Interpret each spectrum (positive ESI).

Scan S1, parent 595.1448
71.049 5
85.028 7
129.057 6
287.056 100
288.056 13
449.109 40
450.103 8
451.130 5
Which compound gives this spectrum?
Likely formula C30H26O13 ([M+H]+, ion C30H27O13+). (p = 0.73). tR 5.3 min.
Chance of each structure for C30H26O13 [M+H]+: Tiliroside, O=C(C=Cc1ccc(O)cc1)OCC1OC(Oc2c(-c3ccc(O)cc3)oc3cc(O)cc(O)c3c2=O)C(O)C(O)C1O 10%; buddlenoid A, O=C(C=Cc1ccc(O)cc1)OCC1OC(Oc2cc(O)c3c(=O)c(O)c(-c4ccc(O)cc4)oc3c2)C(O)C(O)C1O 5%; O=C(C=Cc1ccc(O)cc1)OCC1OC(Oc2cc3c(O)cc(=O)cc-3oc2-c2ccc(O)c(O)c2)C(O)C(O)C1O 4%; 7-O-(4-Hydroxycinnamoyl) astragalin, O=C(C=Cc1ccc(O)cc1)Oc1cc(O)c2c(=O)c(OC3OC(CO)C(O)C(O)C3O)c(-c3ccc(O)cc3)oc2c1 3%; none of these 78%
Peak formulas, by exact mass: 71.049 C4H7O+; 85.028 C4H5O2+; 287.056 C15H11O6+; 449.109 C21H21O11+

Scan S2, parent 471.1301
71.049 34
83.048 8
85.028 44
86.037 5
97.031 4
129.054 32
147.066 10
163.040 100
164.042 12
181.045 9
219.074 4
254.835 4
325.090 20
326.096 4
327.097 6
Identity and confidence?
Reads as metal adduct ion. (p = 0.58). tR 5.6 min.

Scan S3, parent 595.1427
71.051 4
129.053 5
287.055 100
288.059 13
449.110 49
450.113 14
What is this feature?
Likely formula C30H26O13 ([M+H]+, ion C30H27O13+). Likely class: Flavonoids. (p = 0.73). tR 5.7 min.
Chance of each structure for C30H26O13 [M+H]+: Tiliroside, O=C(C=Cc1ccc(O)cc1)OCC1OC(Oc2c(-c3ccc(O)cc3)oc3cc(O)cc(O)c3c2=O)C(O)C(O)C1O 10%; buddlenoid A, O=C(C=Cc1ccc(O)cc1)OCC1OC(Oc2cc(O)c3c(=O)c(O)c(-c4ccc(O)cc4)oc3c2)C(O)C(O)C1O 5%; O=C(C=Cc1ccc(O)cc1)OCC1OC(Oc2cc3c(O)cc(=O)cc-3oc2-c2ccc(O)c(O)c2)C(O)C(O)C1O 4%; 7-O-(4-Hydroxycinnamoyl) astragalin, O=C(C=Cc1ccc(O)cc1)Oc1cc(O)c2c(=O)c(OC3OC(CO)C(O)C(O)C3O)c(-c3ccc(O)cc3)oc2c1 3%; none of these 78%
Peak formulas, by exact mass: 71.051 C4H7O+; 129.053 C6H9O3+; 287.055 C15H11O6+; 449.110 C21H21O11+

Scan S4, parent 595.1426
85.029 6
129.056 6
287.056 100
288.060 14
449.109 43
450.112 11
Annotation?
Likely formula C30H26O13 ([M+H]+, ion C30H27O13+). (p = 0.73). tR 5.8 min.
Chance of each structure for C30H26O13 [M+H]+: Tiliroside, O=C(C=Cc1ccc(O)cc1)OCC1OC(Oc2c(-c3ccc(O)cc3)oc3cc(O)cc(O)c3c2=O)C(O)C(O)C1O 10%; buddlenoid A, O=C(C=Cc1ccc(O)cc1)OCC1OC(Oc2cc(O)c3c(=O)c(O)c(-c4ccc(O)cc4)oc3c2)C(O)C(O)C1O 5%; O=C(C=Cc1ccc(O)cc1)OCC1OC(Oc2cc3c(O)cc(=O)cc-3oc2-c2ccc(O)c(O)c2)C(O)C(O)C1O 4%; 7-O-(4-Hydroxycinnamoyl) astragalin, O=C(C=Cc1ccc(O)cc1)Oc1cc(O)c2c(=O)c(OC3OC(CO)C(O)C(O)C3O)c(-c3ccc(O)cc3)oc2c1 3%; none of these 78%
Peak formulas, by exact mass: 85.029 C4H5O2+; 129.056 C6H9O3+; 287.056 C15H11O6+; 449.109 C21H21O11+

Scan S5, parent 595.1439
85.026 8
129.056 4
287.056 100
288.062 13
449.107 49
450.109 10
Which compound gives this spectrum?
Likely formula C30H26O13 ([M+H]+, ion C30H27O13+). (p = 0.73). tR 5.8 min.
Chance of each structure for C30H26O13 [M+H]+: Tiliroside, O=C(C=Cc1ccc(O)cc1)OCC1OC(Oc2c(-c3ccc(O)cc3)oc3cc(O)cc(O)c3c2=O)C(O)C(O)C1O 10%; buddlenoid A, O=C(C=Cc1ccc(O)cc1)OCC1OC(Oc2cc(O)c3c(=O)c(O)c(-c4ccc(O)cc4)oc3c2)C(O)C(O)C1O 5%; O=C(C=Cc1ccc(O)cc1)OCC1OC(Oc2cc3c(O)cc(=O)cc-3oc2-c2ccc(O)c(O)c2)C(O)C(O)C1O 4%; 7-O-(4-Hydroxycinnamoyl) astragalin, O=C(C=Cc1ccc(O)cc1)Oc1cc(O)c2c(=O)c(OC3OC(CO)C(O)C(O)C3O)c(-c3ccc(O)cc3)oc2c1 3%; none of these 78%
Peak formulas, by exact mass: 85.026 C4H5O2+; 129.056 C6H9O3+; 287.056 C15H11O6+; 449.107 C21H21O11+

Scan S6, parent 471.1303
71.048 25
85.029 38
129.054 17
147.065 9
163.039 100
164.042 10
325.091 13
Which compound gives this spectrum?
Reads as metal adduct ion. (p = 0.58). tR 5.8 min.

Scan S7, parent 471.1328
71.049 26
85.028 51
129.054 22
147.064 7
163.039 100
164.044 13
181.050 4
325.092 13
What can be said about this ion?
Reads as metal adduct ion. (p = 0.58). tR 5.8 min.

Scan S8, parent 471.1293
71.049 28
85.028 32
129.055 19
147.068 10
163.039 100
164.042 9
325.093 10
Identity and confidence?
Reads as metal adduct ion. (p = 0.58). tR 6.0 min.

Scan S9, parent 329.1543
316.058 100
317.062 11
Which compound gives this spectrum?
Reads as metal adduct ion. (p = 0.53). tR 9.8 min.

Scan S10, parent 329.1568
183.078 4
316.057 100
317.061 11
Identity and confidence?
Reads as metal adduct ion. (p = 0.53). tR 9.8 min.

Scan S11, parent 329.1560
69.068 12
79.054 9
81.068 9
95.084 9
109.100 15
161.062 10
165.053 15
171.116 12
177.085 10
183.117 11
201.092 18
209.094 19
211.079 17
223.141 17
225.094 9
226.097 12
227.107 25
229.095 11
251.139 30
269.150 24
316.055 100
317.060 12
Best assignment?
Best ion formula, uncertain: C14H26NaO7+. This spectrum alone may not be enough to confirm it. Some main peaks are unassigned, so the spectrum may be mixed. tR 9.9 min.

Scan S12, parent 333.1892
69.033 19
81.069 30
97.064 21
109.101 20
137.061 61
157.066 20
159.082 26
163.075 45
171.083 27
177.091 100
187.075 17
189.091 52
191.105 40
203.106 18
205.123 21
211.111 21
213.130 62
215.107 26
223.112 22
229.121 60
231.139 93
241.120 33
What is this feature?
Likely calcium adduct ion: CaC13H31N3O4+. (p = 0.57). tR 9.9 min.

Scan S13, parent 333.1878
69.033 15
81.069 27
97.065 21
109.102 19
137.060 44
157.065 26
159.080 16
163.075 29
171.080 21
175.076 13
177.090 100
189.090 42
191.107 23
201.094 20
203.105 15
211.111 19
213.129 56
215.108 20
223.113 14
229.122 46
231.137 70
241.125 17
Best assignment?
Likely calcium adduct ion: CaC13H31N3O4+. (p = 0.57). tR 10.0 min.

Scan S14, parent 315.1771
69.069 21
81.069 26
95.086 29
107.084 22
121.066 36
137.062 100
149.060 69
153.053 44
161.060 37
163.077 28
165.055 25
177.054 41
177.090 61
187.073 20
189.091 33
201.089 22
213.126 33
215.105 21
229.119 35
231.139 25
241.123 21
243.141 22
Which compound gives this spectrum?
Likely calcium adduct ion: CaC15H31O4+. (p = 0.52). tR 10.0 min.

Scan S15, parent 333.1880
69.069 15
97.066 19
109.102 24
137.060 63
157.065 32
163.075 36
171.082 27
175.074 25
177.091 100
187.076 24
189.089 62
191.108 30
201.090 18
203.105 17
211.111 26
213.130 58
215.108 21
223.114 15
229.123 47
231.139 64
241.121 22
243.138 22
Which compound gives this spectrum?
Likely calcium adduct ion: CaC13H31N3O4+. (p = 0.57). tR 10.0 min.

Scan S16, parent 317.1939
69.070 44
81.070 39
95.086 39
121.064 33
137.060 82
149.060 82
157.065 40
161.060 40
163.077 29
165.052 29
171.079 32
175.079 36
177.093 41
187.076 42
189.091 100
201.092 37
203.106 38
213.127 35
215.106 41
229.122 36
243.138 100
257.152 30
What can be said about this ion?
Likely calcium adduct ion: CaC16H34OCl+. (p = 0.52). tR 10.1 min.

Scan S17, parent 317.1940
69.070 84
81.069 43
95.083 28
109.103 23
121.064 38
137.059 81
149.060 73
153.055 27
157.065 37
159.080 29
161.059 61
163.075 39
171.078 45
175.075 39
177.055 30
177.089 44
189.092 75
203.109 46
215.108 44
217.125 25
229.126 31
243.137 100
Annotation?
Likely calcium adduct ion: CaC16H34OCl+. (p = 0.52). tR 10.1 min.

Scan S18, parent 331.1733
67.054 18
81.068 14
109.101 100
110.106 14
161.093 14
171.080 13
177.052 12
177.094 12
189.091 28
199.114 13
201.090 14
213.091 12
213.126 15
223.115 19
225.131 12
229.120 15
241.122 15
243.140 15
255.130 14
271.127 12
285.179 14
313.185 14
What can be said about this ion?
Best ion formula, uncertain: C16H27O7+. This spectrum alone may not be enough to confirm it. (p = 0.53). tR 10.5 min.
Peak formulas, by exact mass: 67.054 C5H7+; 81.068 C6H9+; 109.101 C8H13+; 171.080 C12H11O+; 201.090 C13H13O2+; 213.091 C14H13O2+; 213.126 C15H17O+; 223.115 C9H19O6+; 225.131 C9H21O6+; 229.120 C15H17O2+; 241.122 C16H17O2+ loss of H10O5

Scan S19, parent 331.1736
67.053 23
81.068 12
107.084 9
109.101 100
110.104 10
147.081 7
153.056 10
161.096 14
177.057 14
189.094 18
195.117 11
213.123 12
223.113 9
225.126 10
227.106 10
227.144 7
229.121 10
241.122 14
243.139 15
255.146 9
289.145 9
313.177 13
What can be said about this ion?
Best ion formula, uncertain: C16H27O7+. This spectrum alone may not be enough to confirm it. (p = 0.52). tR 10.5 min.
Peak formulas, by exact mass: 67.053 C5H7+; 81.068 C6H9+; 107.084 C8H11+; 109.101 C8H13+; 147.081 C10H11O+; 153.056 C8H9O3+; 161.096 C11H13O+; 177.057 C10H9O3+; 195.117 C15H15+; 227.106 C15H15O2+; 229.121 C15H17O2+; 241.122 C16H17O2+ loss of H10O5; 255.146 C10H23O7+ loss of C6H4

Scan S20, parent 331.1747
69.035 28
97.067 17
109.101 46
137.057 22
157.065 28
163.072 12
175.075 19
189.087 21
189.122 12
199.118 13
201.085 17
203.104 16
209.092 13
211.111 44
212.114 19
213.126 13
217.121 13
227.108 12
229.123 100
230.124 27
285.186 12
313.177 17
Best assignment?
Best ion formula, uncertain: C16H27O7+. This spectrum alone may not be enough to confirm it. (p = 0.59). tR 11.1 min.
Peak formulas, by exact mass: 69.035 C4H5O+; 109.101 C8H13+; 157.065 C11H9O+; 175.075 C11H11O2+; 211.111 C15H15O+; 213.126 C15H17O+; 217.121 C14H17O2+; 227.108 C15H15O2+; 229.123 C15H17O2+

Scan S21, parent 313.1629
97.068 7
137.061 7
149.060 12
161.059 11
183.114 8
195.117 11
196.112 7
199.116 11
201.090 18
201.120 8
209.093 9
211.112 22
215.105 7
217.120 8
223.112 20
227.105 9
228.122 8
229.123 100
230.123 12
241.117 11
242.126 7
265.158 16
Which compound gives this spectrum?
Best ion formula, uncertain: C16H25O6+. This spectrum alone may not be enough to confirm it. (p = 0.64). tR 11.2 min.
Peak formulas, by exact mass: 137.061 C8H9O2+; 149.060 C9H9O2+; 161.059 C10H9O2+; 195.117 C15H15+; 201.090 C13H13O2+; 211.112 C15H15O+; 215.105 C14H15O2+ loss of C2H10O4; 217.120 C14H17O2+ loss of C2H8O4; 223.112 C16H15O+ loss of H10O5; 227.105 C15H15O2+ loss of CH10O4; 229.123 C15H17O2+ loss of CH8O4

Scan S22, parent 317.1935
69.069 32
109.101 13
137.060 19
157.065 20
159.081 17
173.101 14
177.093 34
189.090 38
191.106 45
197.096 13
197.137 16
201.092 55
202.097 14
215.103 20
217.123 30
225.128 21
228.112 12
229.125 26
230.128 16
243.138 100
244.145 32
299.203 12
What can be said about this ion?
Likely calcium adduct ion: CaC14H33N2OS+. (p = 0.53). tR 11.5 min.

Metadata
Organism: Eremophila duttonii
Acquired on: micrOTOF-Q II
Study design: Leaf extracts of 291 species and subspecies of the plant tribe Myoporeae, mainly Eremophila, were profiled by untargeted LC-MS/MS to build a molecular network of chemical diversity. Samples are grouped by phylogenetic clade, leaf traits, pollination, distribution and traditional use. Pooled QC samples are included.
Setting: eremean
Phylogenetic clade: h
Material: leaf extract
Project: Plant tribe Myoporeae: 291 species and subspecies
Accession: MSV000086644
